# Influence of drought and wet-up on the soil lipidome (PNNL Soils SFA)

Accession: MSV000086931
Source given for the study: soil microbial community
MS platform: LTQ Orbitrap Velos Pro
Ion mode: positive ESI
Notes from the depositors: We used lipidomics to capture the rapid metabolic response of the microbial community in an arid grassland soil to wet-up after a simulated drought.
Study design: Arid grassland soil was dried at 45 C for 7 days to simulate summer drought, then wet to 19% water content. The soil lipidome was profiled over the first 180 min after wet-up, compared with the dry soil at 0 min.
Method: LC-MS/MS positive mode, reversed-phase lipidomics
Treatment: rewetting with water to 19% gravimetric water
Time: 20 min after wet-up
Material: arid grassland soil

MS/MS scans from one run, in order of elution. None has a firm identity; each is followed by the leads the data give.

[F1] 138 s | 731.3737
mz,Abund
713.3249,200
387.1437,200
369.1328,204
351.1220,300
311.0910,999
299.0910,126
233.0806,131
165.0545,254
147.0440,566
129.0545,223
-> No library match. Formula candidates: C41H56NaO10+, score 0.10. Fragments with one fitting formula: 129.0545 C6H9O3+.

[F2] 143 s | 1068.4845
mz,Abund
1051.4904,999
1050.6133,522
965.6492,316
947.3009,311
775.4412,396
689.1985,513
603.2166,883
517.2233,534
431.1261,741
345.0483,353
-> Ion formula probably C48H78NO25+. This scan alone may not settle the call. Confidence 0.85.

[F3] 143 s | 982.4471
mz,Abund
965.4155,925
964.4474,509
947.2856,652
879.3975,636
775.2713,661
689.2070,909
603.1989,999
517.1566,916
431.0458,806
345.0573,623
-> Ion formula probably C44H72NO23+. This scan alone may not settle the call. Confidence 0.82.

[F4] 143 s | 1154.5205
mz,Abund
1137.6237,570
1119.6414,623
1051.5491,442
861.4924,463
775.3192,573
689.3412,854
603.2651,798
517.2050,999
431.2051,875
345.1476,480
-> Ion formula probably C52H84NO27+. Class: Carboxylic acids and derivatives. This scan alone may not settle the call. Confidence 0.85.

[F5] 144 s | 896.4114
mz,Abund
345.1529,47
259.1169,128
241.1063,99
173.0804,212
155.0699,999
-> Fragment formulas: 173.0804 C8H13O4+, 155.0699 C8H11O3+. [M+NH4]+ of C40H62O21, probably CC(O)CC(=O)OC(C)CC(=O)OC(C)CC(=O)OC(C)CC(=O)OC(C)CC(=O)OC(C)CC(=O)OC(C)CC(=O)OC(C)CC(=O)OC(C)CC(=O)OC(C)CC(=O)O. Class: Carboxylic acids and derivatives. Confidence 0.72.
Chance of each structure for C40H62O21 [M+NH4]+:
0.72 CC(O)CC(=O)OC(C)CC(=O)OC(C)CC(=O)OC(C)CC(=O)OC(C)CC(=O)OC(C)CC(=O)OC(C)CC(=O)OC(C)CC(=O)OC(C)CC(=O)OC(C)CC(=O)O
0.28 not listed

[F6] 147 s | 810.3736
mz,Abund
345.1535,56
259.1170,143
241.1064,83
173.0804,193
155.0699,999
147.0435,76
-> Peaks explained: 259.1170 C12H19O6+, 173.0804 C8H13O4+, 155.0699 C8H11O3+. Tentatively CC(O)CC(=O)OC(C)CC(=O)OC(C)CC(=O)OC(C)CC(=O)OC(C)CC(=O)OC(C)CC(=O)OC(C)CC(=O)OC(C)CC(=O)OC(C)CC(=O)O (C36H56O19, [M+NH4]+). Confidence 0.67.
Chance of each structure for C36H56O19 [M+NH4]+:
0.67 CC(O)CC(=O)OC(C)CC(=O)OC(C)CC(=O)OC(C)CC(=O)OC(C)CC(=O)OC(C)CC(=O)OC(C)CC(=O)OC(C)CC(=O)OC(C)CC(=O)O
0.33 not listed

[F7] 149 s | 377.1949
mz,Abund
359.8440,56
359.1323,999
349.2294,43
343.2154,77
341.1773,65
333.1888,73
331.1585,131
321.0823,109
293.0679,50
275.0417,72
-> Ion formula C21H29O6+; adduct and structure open. This scan alone may not settle the call. Some main peaks are unassigned, so the spectrum may be mixed.

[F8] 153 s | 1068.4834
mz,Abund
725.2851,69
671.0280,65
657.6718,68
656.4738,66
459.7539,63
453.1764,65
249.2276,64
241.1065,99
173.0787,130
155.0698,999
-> C48H78NO25+; most likely C48H74O25 as [M+NH4]+. No structure assigned. This ion alone may not settle the call. Confidence 0.80.

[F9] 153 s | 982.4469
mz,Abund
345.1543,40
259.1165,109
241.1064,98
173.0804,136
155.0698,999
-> Assigned ions: 259.1165 C12H19O6+, 241.1064 C12H17O5+, 173.0804 C8H13O4+, 155.0698 C8H11O3+. C44H72NO23+; most likely C44H68O23 as [M+NH4]+. No structure assigned. Confidence 0.85.
Chance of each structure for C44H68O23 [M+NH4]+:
0.20 CC(O)CC(=O)OC(C)CC(=O)OC(C)CC(=O)OC(C)CC(=O)OC(C)CC(=O)OC(C)CC(=O)OC(C)CC(=O)OC(C)CC(=O)OC(C)CC(=O)OC(C)CC(=O)OC(C)CC(=O)O (in silico)
0.80 not listed

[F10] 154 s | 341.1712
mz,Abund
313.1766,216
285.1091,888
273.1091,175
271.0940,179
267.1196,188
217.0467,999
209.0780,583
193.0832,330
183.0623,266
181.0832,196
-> C19H26NaO4+; most likely C19H26O4 as [M+Na]+. No structure assigned. This ion alone may not settle the call. Confidence 0.84.

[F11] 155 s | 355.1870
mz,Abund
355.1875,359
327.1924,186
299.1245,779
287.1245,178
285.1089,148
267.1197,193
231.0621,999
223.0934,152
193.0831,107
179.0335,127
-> Fragment formulas: 327.1924 C19H28NaO3+, 299.1245 C16H20NaO4+, 287.1245 C15H20NaO4+, 285.1089 C15H18NaO4+, 231.0621 C11H12NaO4+, 223.0934 C10H16NaO4+. Ion formula probably C20H28NaO4+. Confidence 0.70.
Chance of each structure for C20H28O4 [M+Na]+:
0.11 CCC(C)C(=O)C1=C(O)C(=O)C(CC=C(C)C)(CC=C(C)C)C1=O
0.06 CC(C)=CCC1(CC=C(C)C)C(=O)C=C(O)C(C(=O)C(C)C)=C1O
0.83 not listed

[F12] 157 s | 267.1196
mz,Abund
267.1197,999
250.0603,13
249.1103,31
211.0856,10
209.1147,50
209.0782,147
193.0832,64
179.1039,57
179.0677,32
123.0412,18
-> Ion formula probably C12H20NaO5+. Confidence 0.72.

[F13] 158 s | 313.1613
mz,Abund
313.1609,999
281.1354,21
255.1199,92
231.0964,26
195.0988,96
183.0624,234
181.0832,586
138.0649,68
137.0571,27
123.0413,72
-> Peaks explained: 255.1199 C11H20NaO5+, 195.0988 C9H16NaO3+, 183.0624 C7H12NaO4+, 181.0832 C8H14NaO3+. C14H26NaO6+; most likely C14H26O6 as [M+Na]+. No structure assigned. Confidence 0.88.

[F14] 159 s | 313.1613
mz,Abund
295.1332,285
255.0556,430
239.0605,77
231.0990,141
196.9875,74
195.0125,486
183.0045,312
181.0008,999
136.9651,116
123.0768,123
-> Ion formula probably C14H26NaO6+. This scan alone may not settle the call. Some main peaks are unassigned, so the spectrum may be mixed.

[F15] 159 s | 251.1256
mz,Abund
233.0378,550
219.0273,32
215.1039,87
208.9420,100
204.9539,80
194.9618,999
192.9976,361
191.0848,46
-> Ion formula probably C14H19O4+. This scan alone may not settle the call. Some main peaks are unassigned, so the spectrum may be mixed.

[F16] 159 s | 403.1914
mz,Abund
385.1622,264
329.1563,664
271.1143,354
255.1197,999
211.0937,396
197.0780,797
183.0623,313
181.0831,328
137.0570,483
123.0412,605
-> Main product ions: 329.1563 C14H26NaO7+, 255.1197 C11H20NaO5+, 211.0937 C9H16NaO4+, 197.0780 C8H14NaO4+, 137.0570 C6H10NaO2+, 123.0412 C5H8NaO2+. C17H32NaO9+; most likely C17H32O9 as [M+Na]+. No structure assigned. Confidence 0.78.

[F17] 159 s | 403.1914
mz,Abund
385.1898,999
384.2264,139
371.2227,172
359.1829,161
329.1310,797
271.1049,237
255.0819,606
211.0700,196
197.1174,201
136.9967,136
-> Ion formula probably C17H32NaO9+. This scan alone may not settle the call. Some main peaks are unassigned, so the spectrum may be mixed.

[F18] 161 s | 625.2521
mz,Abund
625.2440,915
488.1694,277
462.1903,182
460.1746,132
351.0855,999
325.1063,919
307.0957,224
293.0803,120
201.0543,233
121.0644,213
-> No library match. Formula candidates: C36H37N2O8+, score 0.19. Fragments with one fitting formula: 121.0644 C8H9O+.

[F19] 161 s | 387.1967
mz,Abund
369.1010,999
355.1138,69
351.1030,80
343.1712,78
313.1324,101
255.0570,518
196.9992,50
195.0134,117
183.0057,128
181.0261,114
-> Ion formula probably C17H32NaO8+. This scan alone may not settle the call. Some main peaks are unassigned, so the spectrum may be mixed.

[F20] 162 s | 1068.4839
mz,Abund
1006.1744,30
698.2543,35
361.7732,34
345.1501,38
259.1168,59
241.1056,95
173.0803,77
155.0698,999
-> Peaks explained: 259.1168 C12H19O6+, 241.1056 C12H17O5+, 173.0803 C8H13O4+, 155.0698 C8H11O3+. C48H78NO25+; most likely C48H74O25 as [M+NH4]+. No structure assigned. Confidence 0.86.
Chance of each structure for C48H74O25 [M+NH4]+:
0.21 CC(O)CC(=O)OC(C)CC(=O)OC(C)CC(=O)OC(C)CC(=O)OC(C)CC(=O)OC(C)CC(=O)OC(C)CC(=O)OC(C)CC(=O)OC(C)CC(=O)OC(C)CC(=O)OC(C)CC(=O)OC(C)CC(=O)O (in silico)
0.79 not listed

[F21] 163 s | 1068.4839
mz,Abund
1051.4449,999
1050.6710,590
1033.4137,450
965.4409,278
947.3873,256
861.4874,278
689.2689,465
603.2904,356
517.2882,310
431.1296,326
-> Ion formula probably C48H78NO25+. This scan alone may not settle the call.

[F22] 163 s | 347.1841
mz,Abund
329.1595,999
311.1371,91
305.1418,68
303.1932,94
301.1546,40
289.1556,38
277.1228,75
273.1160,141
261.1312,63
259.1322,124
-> Fragment formulas: 303.1932 C19H27O3+, 259.1322 C16H19O3+. Ion formula probably C20H27O5+. Some main peaks are unassigned, so the spectrum may be mixed.

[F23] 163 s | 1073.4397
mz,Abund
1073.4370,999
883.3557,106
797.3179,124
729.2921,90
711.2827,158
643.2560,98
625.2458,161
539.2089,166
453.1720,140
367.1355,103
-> C48H74NaO25+; most likely C48H74O25 as [M+Na]+. No structure assigned. Confidence 0.86.
Chance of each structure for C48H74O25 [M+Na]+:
0.15 CC(O)CC(=O)OC(C)CC(=O)OC(C)CC(=O)OC(C)CC(=O)OC(C)CC(=O)OC(C)CC(=O)OC(C)CC(=O)OC(C)CC(=O)OC(C)CC(=O)OC(C)CC(=O)OC(C)CC(=O)OC(C)CC(=O)O (in silico)
0.85 not listed

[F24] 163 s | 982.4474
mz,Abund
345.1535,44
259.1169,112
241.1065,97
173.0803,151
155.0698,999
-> Fragments: 259.1169 C12H19O6+, 241.1065 C12H17O5+, 173.0803 C8H13O4+, 155.0698 C8H11O3+. C44H72NO23+; most likely C44H68O23 as [M+NH4]+. No structure assigned. Confidence 0.87.
Chance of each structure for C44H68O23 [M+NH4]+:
0.20 CC(O)CC(=O)OC(C)CC(=O)OC(C)CC(=O)OC(C)CC(=O)OC(C)CC(=O)OC(C)CC(=O)OC(C)CC(=O)OC(C)CC(=O)OC(C)CC(=O)OC(C)CC(=O)OC(C)CC(=O)O (in silico)
0.80 not listed

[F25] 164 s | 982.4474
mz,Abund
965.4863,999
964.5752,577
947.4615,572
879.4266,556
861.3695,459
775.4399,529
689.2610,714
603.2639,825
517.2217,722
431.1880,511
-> Ion formula probably C44H72NO23+. This scan alone may not settle the call.

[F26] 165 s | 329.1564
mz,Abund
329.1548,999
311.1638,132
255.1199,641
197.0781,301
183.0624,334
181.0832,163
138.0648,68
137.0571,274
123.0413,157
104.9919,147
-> Ion formula probably C14H26NaO7+. This ion alone may not settle the call. Confidence 0.77.

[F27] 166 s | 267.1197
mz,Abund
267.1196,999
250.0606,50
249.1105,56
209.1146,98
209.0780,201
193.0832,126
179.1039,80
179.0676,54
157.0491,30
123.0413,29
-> Peaks explained: 209.1146 C10H18NaO3+, 209.0780 C9H14NaO4+, 193.0832 C9H14NaO3+. Ion formula probably C12H20NaO5+. Confidence 0.72.

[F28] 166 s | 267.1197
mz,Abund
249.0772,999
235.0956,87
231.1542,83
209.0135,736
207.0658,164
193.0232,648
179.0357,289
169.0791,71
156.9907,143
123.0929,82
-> Ion formula probably C12H20NaO5+. This scan alone may not settle the call. Some main peaks are unassigned, so the spectrum may be mixed.

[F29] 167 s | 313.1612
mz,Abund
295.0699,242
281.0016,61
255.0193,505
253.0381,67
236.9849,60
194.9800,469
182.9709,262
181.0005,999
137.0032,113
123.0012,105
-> Ion formula probably C14H26NaO6+. This scan alone may not settle the call. Some main peaks are unassigned, so the spectrum may be mixed.

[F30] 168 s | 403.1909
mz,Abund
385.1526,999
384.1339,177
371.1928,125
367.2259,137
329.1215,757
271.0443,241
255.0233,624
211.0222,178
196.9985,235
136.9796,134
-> Ion formula probably C17H32NaO9+. This scan alone may not settle the call. Some main peaks are unassigned, so the spectrum may be mixed.

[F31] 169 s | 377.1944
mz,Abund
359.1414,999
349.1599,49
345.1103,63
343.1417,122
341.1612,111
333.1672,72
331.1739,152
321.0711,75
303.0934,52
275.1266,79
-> Ion formula C21H29O6+; adduct and structure open. This scan alone may not settle the call. Some main peaks are unassigned, so the spectrum may be mixed.

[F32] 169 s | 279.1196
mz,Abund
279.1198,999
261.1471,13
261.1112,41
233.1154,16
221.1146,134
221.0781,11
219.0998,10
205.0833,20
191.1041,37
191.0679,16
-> Peaks explained: 221.1146 C11H18NaO3+, 205.0833 C10H14NaO3+, 191.1041 C10H16NaO2+. C13H20NaO5+; most likely C13H20O5 as [M+Na]+. No structure assigned. Confidence 0.71.

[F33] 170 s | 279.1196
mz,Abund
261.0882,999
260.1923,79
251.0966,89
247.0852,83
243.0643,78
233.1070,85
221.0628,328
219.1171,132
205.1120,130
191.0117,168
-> Ion formula probably C13H20NaO5+. This scan alone may not settle the call. Some main peaks are unassigned, so the spectrum may be mixed.

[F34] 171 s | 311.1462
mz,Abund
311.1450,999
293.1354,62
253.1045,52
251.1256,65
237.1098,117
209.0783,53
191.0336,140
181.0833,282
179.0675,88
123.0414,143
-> C14H24NaO6+; most likely C14H24O6 as [M+Na]+. No structure assigned. This scan alone may not settle the call. Confidence 0.77.
